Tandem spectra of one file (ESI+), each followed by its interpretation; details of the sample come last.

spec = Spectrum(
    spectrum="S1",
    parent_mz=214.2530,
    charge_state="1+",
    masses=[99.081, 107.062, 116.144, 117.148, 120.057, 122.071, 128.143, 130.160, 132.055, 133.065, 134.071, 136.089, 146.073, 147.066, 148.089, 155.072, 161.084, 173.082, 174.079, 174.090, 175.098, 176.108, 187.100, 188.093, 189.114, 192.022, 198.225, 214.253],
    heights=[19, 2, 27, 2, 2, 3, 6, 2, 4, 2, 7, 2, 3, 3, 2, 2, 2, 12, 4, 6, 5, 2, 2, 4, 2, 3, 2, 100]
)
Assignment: Best ion formula, uncertain: C14H32N+. A better scan would help confirm this. Retention 647 s.

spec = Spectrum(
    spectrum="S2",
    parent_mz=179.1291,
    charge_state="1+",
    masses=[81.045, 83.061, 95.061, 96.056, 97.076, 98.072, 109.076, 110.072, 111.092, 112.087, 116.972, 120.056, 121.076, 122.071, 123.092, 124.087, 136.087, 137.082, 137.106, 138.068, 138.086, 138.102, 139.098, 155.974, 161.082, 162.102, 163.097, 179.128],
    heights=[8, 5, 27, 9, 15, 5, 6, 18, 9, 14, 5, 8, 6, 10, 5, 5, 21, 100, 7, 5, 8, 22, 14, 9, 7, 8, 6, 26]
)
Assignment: Ion formula C9H15N4+; adduct and structure open. A better scan would help confirm this. Retention 646 s.
Peaks: 179.128 precursor; 163.097 C8H11N4+; 162.102 C9H12N3+; 139.098 C6H11N4+; 138.102 C7H12N3+; 137.082 C6H9N4+; 136.087 C7H10N3+; 124.087 C6H10N3+; 123.092 C7H11N2+; 122.071 C6H8N3+; 121.076 C7H9N2+; 120.056 C6H6N3+; 112.087 C5H10N3+; 111.092 C6H11N2+; 110.072 C5H8N3+; 109.076 C6H9N2+; 98.072 C4H8N3+; 97.076 C5H9N2+; 96.056 C4H6N3+; 95.061 C5H7N2+; 83.061 C4H7N2+; 81.045 C4H5N2+

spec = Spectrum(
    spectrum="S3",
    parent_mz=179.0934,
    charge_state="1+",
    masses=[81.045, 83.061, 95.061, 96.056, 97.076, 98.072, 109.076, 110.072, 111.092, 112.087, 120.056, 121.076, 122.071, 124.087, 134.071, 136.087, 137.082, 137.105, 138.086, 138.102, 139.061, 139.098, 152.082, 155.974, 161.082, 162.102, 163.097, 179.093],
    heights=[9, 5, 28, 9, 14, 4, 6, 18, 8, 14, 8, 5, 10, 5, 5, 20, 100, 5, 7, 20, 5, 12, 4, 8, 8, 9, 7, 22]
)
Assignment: Ion C8H11N4O+, likely [M+H]+ of C8H10N4O; structure open. Retention 641 s.
Peaks: 179.093 precursor; 161.082 C8H9N4+; 152.082 C7H10N3O+; 139.061 C5H7N4O+; 137.082 C6H9N4+; 136.087 C7H10N3+; 134.071 C7H8N3+; 124.087 C6H10N3+; 122.071 C6H8N3+; 121.076 C7H9N2+; 120.056 C6H6N3+; 112.087 C5H10N3+; 111.092 C6H11N2+; 110.072 C5H8N3+; 109.076 C6H9N2+; 98.072 C4H8N3+; 97.076 C5H9N2+; 96.056 C4H6N3+; 95.061 C5H7N2+; 83.061 C4H7N2+; 81.045 C4H5N2+

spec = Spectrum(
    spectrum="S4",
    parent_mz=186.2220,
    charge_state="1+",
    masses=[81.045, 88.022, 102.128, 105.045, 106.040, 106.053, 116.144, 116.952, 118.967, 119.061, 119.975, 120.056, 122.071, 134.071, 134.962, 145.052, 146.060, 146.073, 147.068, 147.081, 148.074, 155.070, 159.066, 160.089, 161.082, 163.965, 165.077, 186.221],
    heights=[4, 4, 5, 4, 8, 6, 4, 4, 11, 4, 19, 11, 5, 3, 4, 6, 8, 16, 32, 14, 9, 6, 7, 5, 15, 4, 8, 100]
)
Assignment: Best ion formula, uncertain: C12H28N+. May be an in-source fragment. Some main peaks are unassigned, so the spectrum may be mixed. Retention 636 s.

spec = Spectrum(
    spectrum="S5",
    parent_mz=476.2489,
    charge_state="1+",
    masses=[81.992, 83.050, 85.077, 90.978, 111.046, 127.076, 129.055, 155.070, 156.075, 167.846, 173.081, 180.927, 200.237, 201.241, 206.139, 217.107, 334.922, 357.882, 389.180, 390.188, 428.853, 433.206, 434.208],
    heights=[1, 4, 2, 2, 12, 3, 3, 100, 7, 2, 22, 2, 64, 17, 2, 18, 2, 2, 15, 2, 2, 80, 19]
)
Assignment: Tentative formulas, best first: C22H38NO10+ (80% of fragment height). Retention 617 s.

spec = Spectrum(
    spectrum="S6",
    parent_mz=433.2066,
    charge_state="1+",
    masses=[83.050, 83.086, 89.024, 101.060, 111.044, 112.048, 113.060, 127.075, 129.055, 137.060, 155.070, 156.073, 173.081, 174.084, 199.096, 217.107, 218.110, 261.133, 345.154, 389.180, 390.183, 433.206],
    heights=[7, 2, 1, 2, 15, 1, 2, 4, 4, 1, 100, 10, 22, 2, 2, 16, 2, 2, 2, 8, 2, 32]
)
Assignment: Tentatively 1,4,7,14,17,20-hexaoxacyclohexacosane-8,13,21,26-tetrone, O=C1CCCCC(=O)OCCOCCOC(=O)CCCCC(=O)OCCOCCO1 (C20H32O10, [M+H]+). Retention 606 s.
Structure candidates for C20H32O10 [M+H]+, most likely first: 1,4,7,14,17,20-hexaoxacyclohexacosane-8,13,21,26-tetrone, O=C1CCCCC(=O)OCCOCCOC(=O)CCCCC(=O)OCCOCCO1 (0.67); none of these (0.33)
Peaks: 433.206 precursor; 389.180 C18H29O9+; 217.107 C10H17O5+; 129.055 C6H9O3+; 127.075 C7H11O2+; 111.044 C6H7O2+; 83.050 C5H7O+

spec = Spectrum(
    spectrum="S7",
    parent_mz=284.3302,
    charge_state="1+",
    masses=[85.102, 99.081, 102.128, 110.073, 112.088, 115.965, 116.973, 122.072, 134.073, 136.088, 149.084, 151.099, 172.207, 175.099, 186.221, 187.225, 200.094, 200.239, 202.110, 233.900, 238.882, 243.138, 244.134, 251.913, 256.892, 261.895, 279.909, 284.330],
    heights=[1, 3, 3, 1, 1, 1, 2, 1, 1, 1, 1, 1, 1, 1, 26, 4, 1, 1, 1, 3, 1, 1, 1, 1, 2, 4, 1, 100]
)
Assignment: Best ion formula, uncertain: C19H42N+. A better scan would help confirm this. Retention 639 s.
Peaks: 284.330 precursor; 186.221 C12H28N+; 172.207 C11H26N+; 102.128 C6H16N+

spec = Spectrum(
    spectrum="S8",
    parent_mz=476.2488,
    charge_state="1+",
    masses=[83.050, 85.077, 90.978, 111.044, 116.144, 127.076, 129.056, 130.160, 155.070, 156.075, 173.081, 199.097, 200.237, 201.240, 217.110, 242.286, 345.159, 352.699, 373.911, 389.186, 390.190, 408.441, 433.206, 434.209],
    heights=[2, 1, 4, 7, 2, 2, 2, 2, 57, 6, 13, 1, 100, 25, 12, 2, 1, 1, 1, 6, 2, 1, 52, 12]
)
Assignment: Tentative formulas, best first: C22H38NO10+ (85% of fragment height); C20H39NNaO10+ (86% of fragment height). Retention 646 s.

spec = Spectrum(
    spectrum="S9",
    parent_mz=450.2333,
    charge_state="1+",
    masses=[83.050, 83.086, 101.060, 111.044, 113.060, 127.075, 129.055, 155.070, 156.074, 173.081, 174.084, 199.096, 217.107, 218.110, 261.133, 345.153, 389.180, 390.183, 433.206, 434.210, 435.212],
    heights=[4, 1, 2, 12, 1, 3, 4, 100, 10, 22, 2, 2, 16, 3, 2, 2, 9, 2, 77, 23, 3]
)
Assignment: Likely 1,4,7,14,17,20-hexaoxacyclohexacosane-8,13,21,26-tetrone, O=C1CCCCC(=O)OCCOCCOC(=O)CCCCC(=O)OCCOCCO1 (C20H32O10, [M+NH4]+). Class: Carboxylic acids and derivatives. Retention 617 s.
Structure candidates for C20H32O10 [M+NH4]+, most likely first: 1,4,7,14,17,20-hexaoxacyclohexacosane-8,13,21,26-tetrone, O=C1CCCCC(=O)OCCOCCOC(=O)CCCCC(=O)OCCOCCO1 (0.74); none of these (0.26)
Peaks: 433.206 C20H33O10+; 389.180 C18H29O9+; 217.107 C10H17O5+; 111.044 C6H7O2+; 83.050 C5H7O+

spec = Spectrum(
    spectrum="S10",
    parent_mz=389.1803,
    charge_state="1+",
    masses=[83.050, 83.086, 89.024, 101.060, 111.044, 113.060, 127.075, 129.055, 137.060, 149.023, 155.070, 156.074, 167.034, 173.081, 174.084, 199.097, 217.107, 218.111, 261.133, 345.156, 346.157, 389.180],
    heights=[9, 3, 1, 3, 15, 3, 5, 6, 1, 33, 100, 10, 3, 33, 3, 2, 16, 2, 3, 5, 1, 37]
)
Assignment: Tentatively 1,4,7,14,17-pentaoxacyclotricosane-8,13,18,23-tetrone, O=C1CCCCC(=O)OCCOC(=O)CCCCC(=O)OCCOCCO1 (C18H28O9, [M+H]+). Retention 621 s.
Structure candidates for C18H28O9 [M+H]+, most likely first: 1,4,7,14,17-pentaoxacyclotricosane-8,13,18,23-tetrone, O=C1CCCCC(=O)OCCOC(=O)CCCCC(=O)OCCOCCO1 (0.65); none of these (0.35)
Peaks: 389.180 precursor; 345.156 C16H25O8+; 217.107 C10H17O5+; 149.023 C8H5O3+; 129.055 C6H9O3+; 127.075 C7H11O2+; 111.044 C6H7O2+; 83.050 C5H7O+

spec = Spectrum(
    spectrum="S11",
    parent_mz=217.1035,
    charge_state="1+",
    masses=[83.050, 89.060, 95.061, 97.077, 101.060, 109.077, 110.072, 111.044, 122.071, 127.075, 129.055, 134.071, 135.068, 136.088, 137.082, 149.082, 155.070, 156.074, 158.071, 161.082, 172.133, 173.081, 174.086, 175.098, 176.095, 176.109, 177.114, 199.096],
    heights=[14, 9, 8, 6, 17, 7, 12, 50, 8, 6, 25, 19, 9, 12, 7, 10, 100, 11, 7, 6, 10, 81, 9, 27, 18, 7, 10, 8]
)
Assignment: By mass alone: 109.077 C6H9N2+, 89.060 C4H9O2+. Retention 642 s.

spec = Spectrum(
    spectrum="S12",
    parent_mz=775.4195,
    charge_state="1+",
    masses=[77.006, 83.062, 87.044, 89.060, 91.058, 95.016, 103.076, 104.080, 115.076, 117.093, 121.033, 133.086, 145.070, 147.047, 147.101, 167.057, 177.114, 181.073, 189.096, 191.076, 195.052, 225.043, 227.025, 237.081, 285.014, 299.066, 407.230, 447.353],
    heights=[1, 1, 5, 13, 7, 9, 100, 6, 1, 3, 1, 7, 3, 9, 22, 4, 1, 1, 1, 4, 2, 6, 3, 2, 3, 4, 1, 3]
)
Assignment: By mass alone: 89.060 C4H9O2+, 87.044 C4H7O2+. Retention 632 s.

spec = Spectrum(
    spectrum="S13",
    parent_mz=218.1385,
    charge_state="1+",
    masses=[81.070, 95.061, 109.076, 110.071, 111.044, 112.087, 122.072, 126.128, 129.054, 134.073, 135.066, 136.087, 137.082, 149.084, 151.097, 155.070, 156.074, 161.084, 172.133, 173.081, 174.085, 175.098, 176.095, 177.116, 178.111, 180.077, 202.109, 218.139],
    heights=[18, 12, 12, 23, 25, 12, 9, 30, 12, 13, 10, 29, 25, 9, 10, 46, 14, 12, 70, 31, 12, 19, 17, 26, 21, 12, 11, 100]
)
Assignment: Best ion formula, uncertain: C10H20NO4+. Retention 647 s.
Peaks: 218.139 precursor; 202.109 C9H16NO4+; 175.098 C8H15O4+; 172.133 C9H18NO2+; 151.097 C6H15O4+; 137.082 C5H13O4+; 135.066 C5H11O4+; 129.054 C6H9O3+; 126.128 C8H16N+; 111.044 C6H7O2+; 81.070 C6H9+

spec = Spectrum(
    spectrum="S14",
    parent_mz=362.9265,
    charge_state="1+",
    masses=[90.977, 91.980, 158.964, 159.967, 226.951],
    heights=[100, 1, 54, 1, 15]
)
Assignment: Reads as salt cluster ion (C5H5O10Na6+). Retention 649 s.

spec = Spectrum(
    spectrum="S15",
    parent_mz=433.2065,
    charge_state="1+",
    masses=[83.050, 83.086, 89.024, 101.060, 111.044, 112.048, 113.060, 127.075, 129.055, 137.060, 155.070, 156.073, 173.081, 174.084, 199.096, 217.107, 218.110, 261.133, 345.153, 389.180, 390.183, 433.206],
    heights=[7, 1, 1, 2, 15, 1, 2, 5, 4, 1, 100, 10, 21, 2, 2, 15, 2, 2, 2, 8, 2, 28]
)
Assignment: Tentatively 1,4,7,14,17,20-hexaoxacyclohexacosane-8,13,21,26-tetrone, O=C1CCCCC(=O)OCCOCCOC(=O)CCCCC(=O)OCCOCCO1 (C20H32O10, [M+H]+). Class: Carboxylic acids and derivatives. Retention 647 s.
Structure candidates for C20H32O10 [M+H]+, most likely first: 1,4,7,14,17,20-hexaoxacyclohexacosane-8,13,21,26-tetrone, O=C1CCCCC(=O)OCCOCCOC(=O)CCCCC(=O)OCCOCCO1 (0.67); none of these (0.33)
Peaks: 433.206 precursor; 389.180 C18H29O9+; 217.107 C10H17O5+; 129.055 C6H9O3+; 127.075 C7H11O2+; 111.044 C6H7O2+; 83.050 C5H7O+

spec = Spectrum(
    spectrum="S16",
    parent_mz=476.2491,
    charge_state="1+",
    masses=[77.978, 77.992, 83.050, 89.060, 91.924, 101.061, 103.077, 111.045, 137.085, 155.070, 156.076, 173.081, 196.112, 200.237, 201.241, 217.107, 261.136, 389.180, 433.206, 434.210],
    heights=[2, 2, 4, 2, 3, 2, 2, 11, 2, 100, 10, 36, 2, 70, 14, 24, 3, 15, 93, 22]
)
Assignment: Tentative formulas, best first: C26H38NO5S+ (86% of fragment height). Retention 594 s.

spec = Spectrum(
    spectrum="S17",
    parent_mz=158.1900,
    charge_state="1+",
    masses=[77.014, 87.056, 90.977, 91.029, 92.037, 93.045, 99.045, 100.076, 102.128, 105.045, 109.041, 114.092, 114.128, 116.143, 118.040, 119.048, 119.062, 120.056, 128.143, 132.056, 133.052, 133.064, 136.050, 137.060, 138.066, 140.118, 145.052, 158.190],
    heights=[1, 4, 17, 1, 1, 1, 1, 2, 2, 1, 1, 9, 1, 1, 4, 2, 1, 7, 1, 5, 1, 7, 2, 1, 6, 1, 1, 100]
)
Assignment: Likely inorganic or metal-containing ion. A better scan would help confirm this. Retention 646 s.

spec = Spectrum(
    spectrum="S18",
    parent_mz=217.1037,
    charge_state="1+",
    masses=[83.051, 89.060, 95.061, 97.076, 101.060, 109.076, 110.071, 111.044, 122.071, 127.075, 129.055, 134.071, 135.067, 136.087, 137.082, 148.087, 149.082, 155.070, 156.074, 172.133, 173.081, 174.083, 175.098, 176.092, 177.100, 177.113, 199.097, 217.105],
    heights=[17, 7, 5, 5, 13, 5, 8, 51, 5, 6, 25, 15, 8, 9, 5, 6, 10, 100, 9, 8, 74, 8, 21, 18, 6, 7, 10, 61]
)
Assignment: Tentative formulas, best first: C8H18NaO5+ (81% of fragment height). By mass alone: 89.060 C4H9O2+. Retention 618 s.

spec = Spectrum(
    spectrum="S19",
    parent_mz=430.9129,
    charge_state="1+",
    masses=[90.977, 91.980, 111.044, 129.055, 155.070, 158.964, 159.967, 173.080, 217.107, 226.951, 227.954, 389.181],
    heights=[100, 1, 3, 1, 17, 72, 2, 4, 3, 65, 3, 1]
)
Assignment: Likely inorganic or metal-containing ion. Retention 649 s.

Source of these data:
Organism: Homo sapiens
Acquired on: Q Exactive
Preparation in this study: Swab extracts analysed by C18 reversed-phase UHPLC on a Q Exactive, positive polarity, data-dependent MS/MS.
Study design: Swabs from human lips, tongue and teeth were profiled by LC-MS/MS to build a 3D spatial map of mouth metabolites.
Material: mouth swab
Method: C18 RP-UHPLC, Q Exactive, positive mode
Study: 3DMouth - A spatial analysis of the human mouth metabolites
Tags: Human, Swab, Mouth, Teeth
